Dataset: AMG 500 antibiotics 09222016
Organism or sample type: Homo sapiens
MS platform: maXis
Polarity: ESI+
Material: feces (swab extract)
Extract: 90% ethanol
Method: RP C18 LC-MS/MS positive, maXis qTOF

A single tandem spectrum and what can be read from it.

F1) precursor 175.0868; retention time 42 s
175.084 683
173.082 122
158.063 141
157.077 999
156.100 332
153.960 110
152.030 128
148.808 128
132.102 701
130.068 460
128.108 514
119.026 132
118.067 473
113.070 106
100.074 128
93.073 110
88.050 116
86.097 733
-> Mass differences fit H2O to 157.077.
